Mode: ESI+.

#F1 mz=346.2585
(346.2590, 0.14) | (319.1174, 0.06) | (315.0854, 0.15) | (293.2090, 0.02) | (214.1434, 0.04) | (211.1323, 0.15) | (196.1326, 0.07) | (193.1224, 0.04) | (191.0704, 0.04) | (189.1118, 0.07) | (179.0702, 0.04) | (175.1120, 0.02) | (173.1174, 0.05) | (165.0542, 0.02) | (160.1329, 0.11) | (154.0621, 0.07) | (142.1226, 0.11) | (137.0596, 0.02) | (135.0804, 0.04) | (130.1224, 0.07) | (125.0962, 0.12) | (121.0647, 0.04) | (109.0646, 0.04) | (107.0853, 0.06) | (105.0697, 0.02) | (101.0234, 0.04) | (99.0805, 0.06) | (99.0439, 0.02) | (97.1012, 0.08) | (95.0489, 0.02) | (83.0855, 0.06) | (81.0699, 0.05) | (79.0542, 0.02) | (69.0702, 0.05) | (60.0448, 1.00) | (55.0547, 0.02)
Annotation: Tentative composition C18H36NO5+. This scan alone may not settle the call. tR 216 s.
Peaks:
  60.0448 C2H6NO+
  69.0702 C5H9+
  81.0699 C6H9+
  83.0855 C6H11+
  97.1012 C7H13+
  99.0805 C6H11O+
  101.0234 C4H5O3+
  107.0853 C8H11+
  109.0646 C7H9O+
  125.0962 C8H13O+
  130.1224 C7H16NO+
  135.0804 C9H11O+
  142.1226 C8H16NO+
  160.1329 C8H18NO2+
  173.1174 C9H17O3+
  189.1118 C9H17O4+
  214.1434 C11H20NO3+
  346.2590 C18H36NO5+ precursor

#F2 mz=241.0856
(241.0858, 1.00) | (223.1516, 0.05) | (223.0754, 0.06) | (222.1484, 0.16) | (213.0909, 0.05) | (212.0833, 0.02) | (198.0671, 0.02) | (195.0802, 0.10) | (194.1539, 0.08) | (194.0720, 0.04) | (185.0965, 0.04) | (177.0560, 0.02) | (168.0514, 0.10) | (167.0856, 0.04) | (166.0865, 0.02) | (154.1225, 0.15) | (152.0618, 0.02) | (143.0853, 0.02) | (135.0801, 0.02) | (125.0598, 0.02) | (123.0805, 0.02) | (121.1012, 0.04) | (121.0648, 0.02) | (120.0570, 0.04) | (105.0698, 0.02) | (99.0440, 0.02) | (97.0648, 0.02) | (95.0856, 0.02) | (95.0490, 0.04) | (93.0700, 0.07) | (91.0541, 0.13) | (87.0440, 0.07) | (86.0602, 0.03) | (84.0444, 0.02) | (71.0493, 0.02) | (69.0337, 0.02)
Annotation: Tentative composition C15H13O3+. tR 216 s.
Peaks:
  69.0337 C4H5O+
  71.0493 C4H7O+
  87.0440 C4H7O2+
  91.0541 C7H7+
  93.0700 C7H9+
  95.0490 C6H7O+
  99.0440 C5H7O2+
  105.0698 C8H9+
  120.0570 C8H8O+•
  121.0648 C8H9O+
  125.0598 C7H9O2+
  143.0853 C11H11+ (loss of C4H2O3)
  152.0618 C12H8+•
  167.0856 C13H11+ (loss of C2H2O3)
  185.0965 C13H13O+ (loss of C2O2)
  194.0720 C14H10O+•
  195.0802 C14H11O+ (loss of CH2O2)
  198.0671 C13H10O2+•
  212.0833 C14H12O2+•
  213.0909 C14H13O2+ (loss of CO)
  223.0754 C15H11O2+ (loss of H2O)
  241.0858 C15H13O3+ precursor

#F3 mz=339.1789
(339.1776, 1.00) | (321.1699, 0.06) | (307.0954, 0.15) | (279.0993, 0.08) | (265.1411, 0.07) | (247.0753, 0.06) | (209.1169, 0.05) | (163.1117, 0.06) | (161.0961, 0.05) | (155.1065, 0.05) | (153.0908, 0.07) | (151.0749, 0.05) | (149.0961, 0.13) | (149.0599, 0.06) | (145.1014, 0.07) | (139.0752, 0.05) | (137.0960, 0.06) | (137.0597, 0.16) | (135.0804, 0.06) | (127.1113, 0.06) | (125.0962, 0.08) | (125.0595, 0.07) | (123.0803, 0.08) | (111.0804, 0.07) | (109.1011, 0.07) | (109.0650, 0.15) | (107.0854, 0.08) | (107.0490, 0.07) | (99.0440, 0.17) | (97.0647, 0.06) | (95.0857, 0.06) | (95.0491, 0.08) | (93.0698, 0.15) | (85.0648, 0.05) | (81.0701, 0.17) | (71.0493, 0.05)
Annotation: Losses from the precursor: H2O to 321.1699. Candidate ion formulas, none certain: C18H27O6+, score 0.84. Under C18H27O6+: assigned ions: 321.1699 C18H25O5+, 209.1169 C12H17O3+, 163.1117 C11H15O+, 161.0961 C11H13O+, 155.1065 C9H15O2+, 153.0908 C9H13O2+, 151.0749 C9H11O2+, 149.0961 C10H13O+, 149.0599 C9H9O2+, 145.1014 C11H13+, 139.0752 C8H11O2+, 137.0960 C9H13O+, 137.0597 C8H9O2+, 135.0804 C9H11O+, 127.1113 C8H15O+, 125.0962 C8H13O+, 125.0595 C7H9O2+, 123.0803 C8H11O+, 111.0804 C7H11O+, 109.1011 C8H13+, 109.0650 C7H9O+, 107.0854 C8H11+, 107.0490 C7H7O+, 99.0440 C5H7O2+, 97.0647 C6H9O+, 95.0857 C7H11+, 95.0491 C6H7O+, 93.0698 C7H9+, 85.0648 C5H9O+, 81.0701 C6H9+, 71.0493 C4H7O+. tR 217 s.

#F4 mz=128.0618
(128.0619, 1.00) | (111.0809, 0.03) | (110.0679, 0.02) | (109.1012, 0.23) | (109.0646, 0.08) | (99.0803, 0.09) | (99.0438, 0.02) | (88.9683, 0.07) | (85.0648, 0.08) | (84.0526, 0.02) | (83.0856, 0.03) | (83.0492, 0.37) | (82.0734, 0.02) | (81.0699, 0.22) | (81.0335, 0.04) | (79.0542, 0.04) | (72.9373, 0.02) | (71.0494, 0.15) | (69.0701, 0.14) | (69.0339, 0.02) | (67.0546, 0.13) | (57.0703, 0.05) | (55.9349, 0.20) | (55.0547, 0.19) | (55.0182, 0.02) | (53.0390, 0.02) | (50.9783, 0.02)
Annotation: By mass alone: 67.0546 C5H7+, 53.0390 C4H5+. tR 217 s.

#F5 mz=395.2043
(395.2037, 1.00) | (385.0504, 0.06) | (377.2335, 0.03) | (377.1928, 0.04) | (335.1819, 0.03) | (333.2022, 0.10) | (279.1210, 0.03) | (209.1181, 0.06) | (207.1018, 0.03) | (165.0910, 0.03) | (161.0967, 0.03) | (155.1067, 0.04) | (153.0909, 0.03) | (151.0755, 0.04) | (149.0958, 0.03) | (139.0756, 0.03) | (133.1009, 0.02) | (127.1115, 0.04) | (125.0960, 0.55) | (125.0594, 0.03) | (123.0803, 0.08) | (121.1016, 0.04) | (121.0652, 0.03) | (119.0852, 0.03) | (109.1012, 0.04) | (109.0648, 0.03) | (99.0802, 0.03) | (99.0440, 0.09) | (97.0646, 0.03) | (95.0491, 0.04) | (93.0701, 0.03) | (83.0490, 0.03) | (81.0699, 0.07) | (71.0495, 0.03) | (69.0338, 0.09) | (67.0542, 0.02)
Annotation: By mass alone: 155.1067 C9H15O2+, 151.0755 C9H11O2+, 139.0756 C8H11O2+, 127.1115 C8H15O+, 125.0960 C8H13O+, 123.0803 C8H11O+, 121.1016 C9H13+, 119.0852 C9H11+, 109.1012 C8H13+, 109.0648 C7H9O+, 99.0802 C6H11O+, 99.0440 C5H7O2+, 97.0646 C6H9O+, 95.0491 C6H7O+, 93.0701 C7H9+, 81.0699 C6H9+, 69.0338 C4H5O+. Candidate ion formulas, none certain: C19H32NaO7+, score 0.09. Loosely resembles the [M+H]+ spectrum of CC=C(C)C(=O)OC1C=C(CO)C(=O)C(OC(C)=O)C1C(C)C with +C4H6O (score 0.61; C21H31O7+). tR 217 s.

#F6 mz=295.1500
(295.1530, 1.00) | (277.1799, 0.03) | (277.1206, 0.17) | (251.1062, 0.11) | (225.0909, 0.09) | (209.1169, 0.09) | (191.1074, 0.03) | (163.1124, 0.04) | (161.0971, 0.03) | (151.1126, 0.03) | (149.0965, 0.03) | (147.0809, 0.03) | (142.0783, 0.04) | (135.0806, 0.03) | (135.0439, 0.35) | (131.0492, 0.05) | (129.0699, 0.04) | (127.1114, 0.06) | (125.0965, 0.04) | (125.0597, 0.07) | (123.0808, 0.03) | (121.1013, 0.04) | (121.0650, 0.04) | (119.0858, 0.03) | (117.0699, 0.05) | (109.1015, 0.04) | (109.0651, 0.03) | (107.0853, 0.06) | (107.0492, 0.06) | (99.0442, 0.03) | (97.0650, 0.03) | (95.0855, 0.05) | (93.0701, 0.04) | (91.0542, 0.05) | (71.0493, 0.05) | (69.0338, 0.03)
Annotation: By mass alone: 129.0699 C10H9+, 127.1114 C8H15O+, 125.0965 C8H13O+, 125.0597 C7H9O2+, 123.0808 C8H11O+, 121.1013 C9H13+, 119.0858 C9H11+, 117.0699 C9H9+, 109.1015 C8H13+, 109.0651 C7H9O+, 107.0853 C8H11+, 99.0442 C5H7O2+, 97.0650 C6H9O+, 95.0855 C7H11+, 93.0701 C7H9+, 91.0542 C7H7+, 71.0493 C4H7O+, 69.0338 C4H5O+. tR 218 s.

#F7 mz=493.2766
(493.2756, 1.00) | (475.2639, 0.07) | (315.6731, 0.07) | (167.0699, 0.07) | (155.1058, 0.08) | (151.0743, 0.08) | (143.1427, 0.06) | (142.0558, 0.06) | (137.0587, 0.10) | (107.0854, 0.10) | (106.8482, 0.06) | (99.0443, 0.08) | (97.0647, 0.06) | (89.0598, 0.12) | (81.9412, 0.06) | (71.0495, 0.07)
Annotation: Tentative composition C25H42NaO8+. tR 219 s.
Peaks:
  71.0495 C4H7O+
  89.0598 C4H9O2+
  97.0647 C6H9O+
  99.0443 C5H7O2+
  107.0854 C8H11+
  137.0587 C8H9O2+
  143.1427 C9H19O+
  155.1058 C9H15O2+
  167.0699 C9H11O3+
  493.2756 C25H42NaO8+ precursor

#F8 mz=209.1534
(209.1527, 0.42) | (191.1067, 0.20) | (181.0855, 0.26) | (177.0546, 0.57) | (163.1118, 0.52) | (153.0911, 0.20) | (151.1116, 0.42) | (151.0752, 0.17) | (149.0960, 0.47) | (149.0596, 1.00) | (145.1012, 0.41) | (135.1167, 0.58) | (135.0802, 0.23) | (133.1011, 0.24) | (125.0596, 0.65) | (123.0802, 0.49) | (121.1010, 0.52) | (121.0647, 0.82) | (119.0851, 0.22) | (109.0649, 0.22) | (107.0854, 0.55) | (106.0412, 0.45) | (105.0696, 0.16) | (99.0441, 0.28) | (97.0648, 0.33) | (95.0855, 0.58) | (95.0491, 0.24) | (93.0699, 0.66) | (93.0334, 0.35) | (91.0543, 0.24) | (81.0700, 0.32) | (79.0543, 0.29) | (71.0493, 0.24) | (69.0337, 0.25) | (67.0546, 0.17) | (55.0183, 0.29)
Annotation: C13H21O2+; most likely C13H20O2 as [M+H]+. No structure assigned. tR 219 s.
Peaks:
  55.0183 C3H3O+
  67.0546 C5H7+
  69.0337 C4H5O+
  71.0493 C4H7O+
  79.0543 C6H7+
  81.0700 C6H9+
  91.0543 C7H7+
  93.0334 C6H5O+
  93.0699 C7H9+
  95.0491 C6H7O+
  95.0855 C7H11+
  97.0648 C6H9O+
  99.0441 C5H7O2+
  105.0696 C8H9+
  106.0412 C7H6O+•
  107.0854 C8H11+
  109.0649 C7H9O+
  119.0851 C9H11+ (loss of C4H10O2)
  121.0647 C8H9O+ (loss of C5H12O)
  121.1010 C9H13+ (loss of C4H8O2)
  123.0802 C8H11O+ (loss of C5H10O)
  125.0596 C7H9O2+ (loss of C6H12)
  133.1011 C10H13+ (loss of C3H8O2)
  135.0802 C9H11O+ (loss of C4H10O)
  135.1167 C10H15+ (loss of C3H6O2)
  145.1012 C11H13+ (loss of C2H8O2)
  149.0960 C10H13O+ (loss of C3H8O)
  151.0752 C9H11O2+ (loss of C4H10)
  151.1116 C10H15O+ (loss of C3H6O)
  153.0911 C9H13O2+ (loss of C4H8)
  163.1118 C11H15O+ (loss of C2H6O)
  209.1527 C13H21O2+ precursor

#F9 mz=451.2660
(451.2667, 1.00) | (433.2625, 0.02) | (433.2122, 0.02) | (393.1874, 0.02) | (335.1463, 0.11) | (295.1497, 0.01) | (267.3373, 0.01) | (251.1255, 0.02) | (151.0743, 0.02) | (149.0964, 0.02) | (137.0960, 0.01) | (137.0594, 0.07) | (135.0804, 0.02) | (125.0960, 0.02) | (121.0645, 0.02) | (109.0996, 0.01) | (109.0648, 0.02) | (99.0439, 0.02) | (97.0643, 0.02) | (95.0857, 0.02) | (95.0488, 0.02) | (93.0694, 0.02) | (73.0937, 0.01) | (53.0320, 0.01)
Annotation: By mass alone: 149.0964 C10H13O+, 137.0960 C9H13O+, 135.0804 C9H11O+, 125.0960 C8H13O+, 121.0645 C8H9O+, 109.0648 C7H9O+, 99.0439 C5H7O2+, 95.0857 C7H11+, 95.0488 C6H7O+, 93.0694 C7H9+. Candidate ion formulas, none certain: C23H40NaO7+, score 0.21. tR 220 s.

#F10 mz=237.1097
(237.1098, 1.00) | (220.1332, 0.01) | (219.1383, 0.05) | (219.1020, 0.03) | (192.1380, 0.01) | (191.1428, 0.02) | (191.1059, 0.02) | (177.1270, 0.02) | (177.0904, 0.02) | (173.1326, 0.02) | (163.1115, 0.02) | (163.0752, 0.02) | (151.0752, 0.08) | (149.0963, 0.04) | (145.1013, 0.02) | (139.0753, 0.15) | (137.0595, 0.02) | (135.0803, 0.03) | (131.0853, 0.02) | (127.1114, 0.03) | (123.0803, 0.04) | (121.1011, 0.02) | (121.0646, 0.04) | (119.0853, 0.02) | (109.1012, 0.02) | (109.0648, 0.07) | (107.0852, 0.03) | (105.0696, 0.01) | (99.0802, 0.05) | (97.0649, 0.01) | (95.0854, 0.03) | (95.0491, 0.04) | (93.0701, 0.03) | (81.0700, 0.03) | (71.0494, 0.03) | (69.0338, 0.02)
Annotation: C11H18NaO4+; most likely C11H18O4 as [M+Na]+. No structure assigned. This scan alone may not settle the call. tR 221 s.
Peaks:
  69.0338 C4H5O+
  71.0494 C4H7O+
  81.0700 C6H9+
  93.0701 C7H9+
  95.0491 C6H7O+
  95.0854 C7H11+
  97.0649 C6H9O+
  99.0802 C6H11O+
  105.0696 C8H9+
  107.0852 C8H11+
  109.0648 C7H9O+
  109.1012 C8H13+
  119.0853 C9H11+
  121.0646 C8H9O+
  121.1011 C9H13+
  123.0803 C8H11O+
  127.1114 C8H15O+
  131.0853 C10H11+
  135.0803 C9H11O+
  137.0595 C8H9O2+
  139.0753 C8H11O2+ (loss of C3H7NaO2)
  145.1013 C11H13+ (loss of H5NaO4)
  149.0963 C10H13O+ (loss of CH5NaO3)
  151.0752 C9H11O2+ (loss of C2H7NaO2)
  163.0752 C10H11O2+ (loss of CH7NaO2)
  163.1115 C11H15O+ (loss of H3NaO3)
  177.0904 C11H13O2+ (loss of H5NaO2)
  237.1098 C11H18NaO4+ precursor

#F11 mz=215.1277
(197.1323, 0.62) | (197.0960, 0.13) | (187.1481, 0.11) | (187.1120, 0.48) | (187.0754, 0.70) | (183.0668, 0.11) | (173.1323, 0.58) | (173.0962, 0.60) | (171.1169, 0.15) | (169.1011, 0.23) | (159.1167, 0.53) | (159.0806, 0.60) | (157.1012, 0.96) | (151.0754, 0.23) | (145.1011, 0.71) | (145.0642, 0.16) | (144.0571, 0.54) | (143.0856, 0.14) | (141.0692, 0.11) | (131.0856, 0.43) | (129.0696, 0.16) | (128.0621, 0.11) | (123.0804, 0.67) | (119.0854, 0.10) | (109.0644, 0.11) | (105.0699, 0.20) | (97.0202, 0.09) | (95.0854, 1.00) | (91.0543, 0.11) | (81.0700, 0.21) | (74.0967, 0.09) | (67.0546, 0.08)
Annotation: Composition C11H19O4+; not identified further. This scan alone may not settle the call. tR 221 s.

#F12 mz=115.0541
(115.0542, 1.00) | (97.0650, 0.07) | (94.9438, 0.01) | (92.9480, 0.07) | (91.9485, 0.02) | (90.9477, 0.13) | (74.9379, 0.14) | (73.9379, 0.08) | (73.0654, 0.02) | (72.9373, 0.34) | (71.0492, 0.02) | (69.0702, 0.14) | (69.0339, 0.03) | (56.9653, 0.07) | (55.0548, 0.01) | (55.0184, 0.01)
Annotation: Tentative composition C9H7+. Another ion of the same compound would help confirm this. tR 224 s.

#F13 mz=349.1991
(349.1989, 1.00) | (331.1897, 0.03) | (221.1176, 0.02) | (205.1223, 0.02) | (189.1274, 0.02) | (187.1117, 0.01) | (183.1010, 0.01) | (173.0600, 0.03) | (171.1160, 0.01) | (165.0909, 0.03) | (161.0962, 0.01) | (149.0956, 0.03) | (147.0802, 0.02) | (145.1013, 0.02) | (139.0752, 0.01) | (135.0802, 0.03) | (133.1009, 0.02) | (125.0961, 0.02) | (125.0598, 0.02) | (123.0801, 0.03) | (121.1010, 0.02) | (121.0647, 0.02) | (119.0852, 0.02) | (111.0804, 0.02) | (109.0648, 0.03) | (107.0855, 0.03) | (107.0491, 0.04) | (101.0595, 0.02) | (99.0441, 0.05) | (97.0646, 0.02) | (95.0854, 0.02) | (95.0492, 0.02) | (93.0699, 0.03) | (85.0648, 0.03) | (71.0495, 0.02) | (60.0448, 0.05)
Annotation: Tentative composition C20H29O5+. This scan alone may not settle the call. tR 225 s.
Peaks:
  71.0495 C4H7O+
  85.0648 C5H9O+
  93.0699 C7H9+
  95.0492 C6H7O+
  95.0854 C7H11+
  97.0646 C6H9O+
  99.0441 C5H7O2+
  101.0595 C5H9O2+
  107.0491 C7H7O+
  107.0855 C8H11+
  109.0648 C7H9O+
  111.0804 C7H11O+
  119.0852 C9H11+
  121.0647 C8H9O+
  121.1010 C9H13+
  123.0801 C8H11O+
  125.0598 C7H9O2+
  125.0961 C8H13O+
  133.1009 C10H13+
  135.0802 C9H11O+
  139.0752 C8H11O2+
  145.1013 C11H13+
  147.0802 C10H11O+
  149.0956 C10H13O+
  161.0962 C11H13O+
  165.0909 C10H13O2+
  171.1160 C13H15+
  173.0600 C11H9O2+
  183.1010 C10H15O3+
  187.1117 C13H15O+
  189.1274 C13H17O+
  205.1223 C13H17O2+
  221.1176 C13H17O3+
  331.1897 C20H27O4+ (loss of H2O)
  349.1989 C20H29O5+ precursor

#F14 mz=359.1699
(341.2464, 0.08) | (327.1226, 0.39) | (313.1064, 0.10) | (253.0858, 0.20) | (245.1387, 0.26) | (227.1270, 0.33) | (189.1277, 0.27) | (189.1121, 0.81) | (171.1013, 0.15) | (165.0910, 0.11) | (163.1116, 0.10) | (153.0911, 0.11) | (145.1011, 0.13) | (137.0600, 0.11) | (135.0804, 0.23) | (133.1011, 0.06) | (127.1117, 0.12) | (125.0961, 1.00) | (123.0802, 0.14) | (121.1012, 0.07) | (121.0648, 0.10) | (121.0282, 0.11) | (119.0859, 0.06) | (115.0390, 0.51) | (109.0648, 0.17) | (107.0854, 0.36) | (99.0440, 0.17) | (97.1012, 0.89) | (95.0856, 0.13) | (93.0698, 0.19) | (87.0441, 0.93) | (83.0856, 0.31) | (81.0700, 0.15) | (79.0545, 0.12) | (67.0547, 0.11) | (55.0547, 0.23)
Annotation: Tentative composition C17H27O8+. tR 225 s.
Peaks:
  55.0547 C4H7+
  67.0547 C5H7+
  79.0545 C6H7+
  81.0700 C6H9+
  83.0856 C6H11+
  87.0441 C4H7O2+
  93.0698 C7H9+
  95.0856 C7H11+
  97.1012 C7H13+
  99.0440 C5H7O2+
  107.0854 C8H11+
  109.0648 C7H9O+
  115.0390 C5H7O3+
  119.0859 C9H11+
  121.0282 C7H5O2+
  121.0648 C8H9O+
  121.1012 C9H13+
  123.0802 C8H11O+
  125.0961 C8H13O+
  127.1117 C8H15O+
  133.1011 C10H13+
  135.0804 C9H11O+
  137.0600 C8H9O2+
  145.1011 C11H13+
  153.0911 C9H13O2+
  163.1116 C11H15O+
  165.0910 C10H13O2+
  171.1013 C9H15O3+
  189.1121 C9H17O4+
  189.1277 C13H17O+
  227.1270 C12H19O4+
  245.1387 C12H21O5+

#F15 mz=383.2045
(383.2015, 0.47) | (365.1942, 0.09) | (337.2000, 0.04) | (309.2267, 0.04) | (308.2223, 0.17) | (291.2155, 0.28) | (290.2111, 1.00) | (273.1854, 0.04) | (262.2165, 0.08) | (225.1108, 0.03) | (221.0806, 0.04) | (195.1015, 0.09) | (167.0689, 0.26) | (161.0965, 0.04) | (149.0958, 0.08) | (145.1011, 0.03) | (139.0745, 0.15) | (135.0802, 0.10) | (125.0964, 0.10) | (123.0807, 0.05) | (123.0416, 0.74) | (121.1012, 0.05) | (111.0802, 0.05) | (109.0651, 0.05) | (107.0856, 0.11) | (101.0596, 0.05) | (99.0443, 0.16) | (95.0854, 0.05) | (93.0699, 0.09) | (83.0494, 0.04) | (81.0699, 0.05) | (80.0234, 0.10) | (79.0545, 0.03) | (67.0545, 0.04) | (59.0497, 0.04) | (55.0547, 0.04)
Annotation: By mass alone: 149.0958 C10H13O+, 135.0802 C9H11O+, 125.0964 C8H13O+, 123.0807 C8H11O+, 121.1012 C9H13+, 111.0802 C7H11O+, 107.0856 C8H11+, 99.0443 C5H7O2+, 93.0699 C7H9+. Candidate ion formulas, none certain: C19H28N4NaO3+, score 0.10. tR 225 s.

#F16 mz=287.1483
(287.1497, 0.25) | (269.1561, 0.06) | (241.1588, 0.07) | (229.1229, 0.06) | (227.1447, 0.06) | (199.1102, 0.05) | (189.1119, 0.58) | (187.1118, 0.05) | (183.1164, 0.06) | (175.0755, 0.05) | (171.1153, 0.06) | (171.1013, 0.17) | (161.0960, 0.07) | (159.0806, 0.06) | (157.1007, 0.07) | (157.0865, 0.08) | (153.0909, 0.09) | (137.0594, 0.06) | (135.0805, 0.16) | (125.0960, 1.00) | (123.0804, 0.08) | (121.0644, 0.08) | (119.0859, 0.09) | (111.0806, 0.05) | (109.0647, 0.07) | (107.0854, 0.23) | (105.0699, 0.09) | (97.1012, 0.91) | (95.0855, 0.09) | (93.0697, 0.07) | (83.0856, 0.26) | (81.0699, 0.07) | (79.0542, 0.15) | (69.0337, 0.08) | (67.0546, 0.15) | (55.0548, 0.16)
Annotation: C14H23O6+; most likely C14H22O6 as [M+H]+. No structure assigned. tR 226 s.
Peaks:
  55.0548 C4H7+
  67.0546 C5H7+
  69.0337 C4H5O+
  79.0542 C6H7+
  81.0699 C6H9+
  83.0856 C6H11+
  93.0697 C7H9+
  95.0855 C7H11+
  97.1012 C7H13+
  105.0699 C8H9+
  107.0854 C8H11+
  109.0647 C7H9O+
  111.0806 C7H11O+
  119.0859 C9H11+
  121.0644 C8H9O+
  123.0804 C8H11O+
  125.0960 C8H13O+
  135.0805 C9H11O+
  137.0594 C8H9O2+
  153.0909 C9H13O2+
  157.0865 C8H13O3+
  157.1007 C12H13+
  159.0806 C11H11O+
  161.0960 C11H13O+
  171.1013 C9H15O3+
  175.0755 C11H11O2+
  187.1118 C13H15O+
  189.1119 C9H17O4+ (loss of C5H6O2)
  287.1497 C14H23O6+ precursor

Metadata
Source: Homo sapiens
MS platform: Q Exactive
Study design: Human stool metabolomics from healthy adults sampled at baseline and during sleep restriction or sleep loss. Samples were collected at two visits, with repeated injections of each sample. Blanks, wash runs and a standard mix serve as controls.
Sample metadata: extract: ethanol-water (9:1); time: visit 2; method: C18 reverse phase, positive mode, Q Exactive; treatment: sleep restriction/sleep loss; material: stool
Dataset: ONR Primary - Stool
Tags: metabolomics, GNPS, Humans, Sleep
